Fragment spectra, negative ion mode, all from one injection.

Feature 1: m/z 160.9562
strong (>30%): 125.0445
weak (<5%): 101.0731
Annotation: Ion formula probably C6H3Cl2O-. This scan alone may not settle the call. Some main peaks are unassigned, so the spectrum may be mixed. tR 47.2 min. Energy setting: 35.

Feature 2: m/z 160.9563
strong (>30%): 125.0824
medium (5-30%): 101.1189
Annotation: Ion formula probably C6H3Cl2O-. This scan alone may not settle the call. Some main peaks are unassigned, so the spectrum may be mixed. tR 47.3 min. Energy setting: 35.

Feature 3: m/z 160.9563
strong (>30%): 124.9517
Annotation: Ion formula probably C6H3Cl2O-. This scan alone may not settle the call. Some main peaks are unassigned, so the spectrum may be mixed. tR 47.0 min. Energy setting: 35.

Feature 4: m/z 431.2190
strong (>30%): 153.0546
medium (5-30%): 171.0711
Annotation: A weak lead: LPA 18:3, C21H37O7P, [M-H]-. This scan alone may not settle the call. (p = 0.66). tR 47.3 min. Energy setting: 35.
Fragment ions: m/z 153.0546 C8H9O3-

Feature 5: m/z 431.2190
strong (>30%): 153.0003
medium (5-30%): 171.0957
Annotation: Ion formula probably C21H36O7P-. This scan alone may not settle the call. Some main peaks are unassigned, so the spectrum may be mixed. tR 47.3 min. Energy setting: 35.

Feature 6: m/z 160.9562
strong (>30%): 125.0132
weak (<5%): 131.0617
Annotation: Ion formula probably C6H3Cl2O-. This scan alone may not settle the call. Some main peaks are unassigned, so the spectrum may be mixed. tR 47.1 min. Energy setting: 35.

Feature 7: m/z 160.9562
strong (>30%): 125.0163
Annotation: Ion formula probably C6H3Cl2O-. This scan alone may not settle the call. Some main peaks are unassigned, so the spectrum may be mixed. tR 47.2 min. Energy setting: 35.

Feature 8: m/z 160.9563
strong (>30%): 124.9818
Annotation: Ion formula probably C6H3Cl2O-. This scan alone may not settle the call. Some main peaks are unassigned, so the spectrum may be mixed. tR 47.4 min. Energy setting: 35.

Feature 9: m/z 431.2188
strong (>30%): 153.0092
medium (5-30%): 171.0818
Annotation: Ion formula probably C21H36O7P-. This scan alone may not settle the call. Some main peaks are unassigned, so the spectrum may be mixed. tR 47.2 min. Energy setting: 35.

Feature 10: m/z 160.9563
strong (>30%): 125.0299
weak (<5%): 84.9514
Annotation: Ion formula probably C6H3Cl2O-. This scan alone may not settle the call. Some main peaks are unassigned, so the spectrum may be mixed. tR 47.4 min. Energy setting: 35.

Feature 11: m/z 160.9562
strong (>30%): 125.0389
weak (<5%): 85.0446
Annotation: Ion formula probably C6H3Cl2O-. This scan alone may not settle the call. Some main peaks are unassigned, so the spectrum may be mixed. tR 47.2 min. Energy setting: 35.

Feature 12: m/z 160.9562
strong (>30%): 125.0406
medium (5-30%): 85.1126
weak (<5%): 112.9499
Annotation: Ion formula probably C6H3Cl2O-. This scan alone may not settle the call. Some main peaks are unassigned, so the spectrum may be mixed. tR 47.0 min. Energy setting: 35.

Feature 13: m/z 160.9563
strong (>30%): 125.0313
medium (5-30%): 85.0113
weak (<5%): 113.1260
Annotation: Ion formula probably C6H3Cl2O-. This scan alone may not settle the call. Some main peaks are unassigned, so the spectrum may be mixed. tR 47.5 min. Energy setting: 35.

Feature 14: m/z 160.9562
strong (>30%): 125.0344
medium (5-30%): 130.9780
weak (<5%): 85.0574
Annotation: Ion formula probably C6H3Cl2O-. This scan alone may not settle the call. Some main peaks are unassigned, so the spectrum may be mixed. tR 47.2 min. Energy setting: 35.

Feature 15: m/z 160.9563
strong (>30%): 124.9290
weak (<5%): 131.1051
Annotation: Ion formula probably C6H3Cl2O-. This scan alone may not settle the call. Some main peaks are unassigned, so the spectrum may be mixed. tR 47.3 min. Energy setting: 35.

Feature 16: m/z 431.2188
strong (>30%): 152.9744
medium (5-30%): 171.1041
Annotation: A weak lead: LPA 18:3, C21H37O7P, [M-H]-. This scan alone may not settle the call. (p = 0.66). tR 47.2 min. Energy setting: 35.
Fragment ions: m/z 171.1041 C9H15O3-

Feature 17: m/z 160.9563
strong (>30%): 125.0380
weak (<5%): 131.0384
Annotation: Ion formula probably C6H3Cl2O-. This scan alone may not settle the call. Some main peaks are unassigned, so the spectrum may be mixed. tR 47.0 min. Energy setting: 35.

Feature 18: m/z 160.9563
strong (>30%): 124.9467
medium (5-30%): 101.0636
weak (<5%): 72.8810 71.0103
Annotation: Ion formula probably C6H3Cl2O-. This scan alone may not settle the call. Some main peaks are unassigned, so the spectrum may be mixed. tR 47.1 min. Energy setting: 35.

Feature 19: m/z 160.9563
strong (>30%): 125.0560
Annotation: Ion formula probably C6H3Cl2O-. This scan alone may not settle the call. Some main peaks are unassigned, so the spectrum may be mixed. tR 47.0 min. Energy setting: 35.

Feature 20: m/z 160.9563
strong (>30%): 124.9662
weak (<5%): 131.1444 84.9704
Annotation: The ion is C6H3Cl2O-. Possibly formed in the source. Some main peaks are unassigned, so the spectrum may be mixed. tR 46.9 min. Energy setting: 35.

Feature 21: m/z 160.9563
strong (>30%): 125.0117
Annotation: Ion formula probably C6H3Cl2O-. This scan alone may not settle the call. Some main peaks are unassigned, so the spectrum may be mixed. tR 47.3 min. Energy setting: 35.

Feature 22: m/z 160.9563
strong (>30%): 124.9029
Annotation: Ion formula probably C6H3Cl2O-. Possibly formed in the source. Some main peaks are unassigned, so the spectrum may be mixed. tR 47.5 min. Energy setting: 35.

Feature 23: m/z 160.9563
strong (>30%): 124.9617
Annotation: Ion formula probably C6H3Cl2O-. This scan alone may not settle the call. Some main peaks are unassigned, so the spectrum may be mixed. tR 47.5 min. Energy setting: 35.

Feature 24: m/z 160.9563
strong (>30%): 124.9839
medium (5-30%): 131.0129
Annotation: Ion formula probably C6H3Cl2O-. This scan alone may not settle the call. Some main peaks are unassigned, so the spectrum may be mixed. tR 47.1 min. Energy setting: 35.

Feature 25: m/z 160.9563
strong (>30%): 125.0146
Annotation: Ion formula probably C6H3Cl2O-. This scan alone may not settle the call. Some main peaks are unassigned, so the spectrum may be mixed. tR 47.5 min. Energy setting: 35.

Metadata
Listed for the study as a whole: Jatropha curcas, blank sample
MS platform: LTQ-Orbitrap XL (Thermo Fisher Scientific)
Run details: tissue: fruit; organism: Jatropha curcas; dev stage: stage 2; isolate: KDRI2022_SE15_JC0002
Dataset: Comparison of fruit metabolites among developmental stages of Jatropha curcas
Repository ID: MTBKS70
